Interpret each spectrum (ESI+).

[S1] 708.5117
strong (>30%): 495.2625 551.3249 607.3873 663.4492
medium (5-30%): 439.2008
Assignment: Mass differences fit C2H7N to 663.4492. Candidate ion formulas, none certain: C44H71NO4P+ (82% of fragment height). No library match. Retention 11.9 min. Collision energy 27.

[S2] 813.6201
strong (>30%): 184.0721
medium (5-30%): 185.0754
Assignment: [M+H]+ of PC 38:3, C46H86NO8P. What was isolated is the M+1 isotope of that ion. Estimated probability 0.91. Retention 11.9 min. Collision energy 27.

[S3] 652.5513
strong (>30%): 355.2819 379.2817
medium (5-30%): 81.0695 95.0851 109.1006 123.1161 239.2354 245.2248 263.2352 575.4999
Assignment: Tentative composition C39H74NO6+. Retention 12.4 min. Collision energy 27.
Annotated peaks: 81.0695: C6H9+; 95.0851: C7H11+; 109.1006: C8H13+; 123.1161: C9H15+; 239.2354: C16H31O+; 245.2248: C18H29+; 263.2352: C18H31O+; 355.2819: C21H39O4+; 379.2817: C23H39O4+; 575.4999: C37H67O4+ (loss of C2H7NO2)

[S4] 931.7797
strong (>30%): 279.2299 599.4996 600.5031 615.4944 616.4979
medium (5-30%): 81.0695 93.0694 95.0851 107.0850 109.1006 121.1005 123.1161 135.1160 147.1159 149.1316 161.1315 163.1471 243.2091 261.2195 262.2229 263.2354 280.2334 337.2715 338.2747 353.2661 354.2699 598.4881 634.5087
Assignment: Ion formula C57H104NO8+; adduct and structure open. Class: Glycerolipids. What was isolated is the M+1 isotope of that ion. Estimated probability 0.95. Retention 12.6 min. Collision energy 27.

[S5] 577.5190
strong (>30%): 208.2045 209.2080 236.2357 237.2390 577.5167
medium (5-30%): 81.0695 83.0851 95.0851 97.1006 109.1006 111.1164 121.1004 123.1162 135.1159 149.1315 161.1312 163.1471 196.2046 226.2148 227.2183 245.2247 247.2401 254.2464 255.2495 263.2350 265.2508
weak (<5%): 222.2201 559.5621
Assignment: Ion formula C37H69O4+; adduct and structure open. This scan alone may not settle the call. Much of the strong signal is not assigned to this ion. Retention 12.7 min. Collision energy 27.

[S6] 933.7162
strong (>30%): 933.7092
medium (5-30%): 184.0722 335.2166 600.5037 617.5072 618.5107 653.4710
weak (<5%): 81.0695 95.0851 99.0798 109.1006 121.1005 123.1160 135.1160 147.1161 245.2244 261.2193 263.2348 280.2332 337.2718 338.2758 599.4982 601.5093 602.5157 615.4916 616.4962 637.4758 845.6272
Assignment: Fragments with one fitting formula: 147.1161 C11H15+, 135.1160 C10H15+, 123.1160 C9H15+, 121.1005 C9H13+, 109.1006 C8H13+, 99.0798 C6H11O+, 95.0851 C7H11+, 81.0695 C6H9+. No formula scored well. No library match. Retention 12.8 min. Collision energy 27.

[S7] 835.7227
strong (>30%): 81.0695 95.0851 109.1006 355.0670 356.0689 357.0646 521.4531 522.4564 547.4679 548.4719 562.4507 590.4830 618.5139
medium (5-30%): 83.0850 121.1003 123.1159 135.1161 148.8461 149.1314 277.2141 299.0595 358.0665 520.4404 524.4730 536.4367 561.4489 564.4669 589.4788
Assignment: Tentative composition C51H96NO7+. What was isolated is the M+1 isotope of that ion. Retention 13.4 min. Collision energy 27.

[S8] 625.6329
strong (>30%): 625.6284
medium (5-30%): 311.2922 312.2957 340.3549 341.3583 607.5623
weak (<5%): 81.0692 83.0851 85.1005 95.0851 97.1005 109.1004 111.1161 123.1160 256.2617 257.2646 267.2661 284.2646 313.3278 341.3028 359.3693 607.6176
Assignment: Ion formula C40H82NO3+; adduct and structure open. What was isolated is the M+1 isotope of that ion. Retention 13.5 min. Collision energy 27.

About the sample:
Species: Helicoverpa armigera
Acquired on: Thermo Fusion Tribrid Orbitrap
Study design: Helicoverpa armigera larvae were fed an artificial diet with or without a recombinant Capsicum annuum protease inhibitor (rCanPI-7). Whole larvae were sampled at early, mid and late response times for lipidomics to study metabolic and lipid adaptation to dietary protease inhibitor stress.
Treatment: artificial diet (control)
Time: mid response (12-24 h)
Medium: artificial diet
Method: positive mode
Material: whole larvae
Project: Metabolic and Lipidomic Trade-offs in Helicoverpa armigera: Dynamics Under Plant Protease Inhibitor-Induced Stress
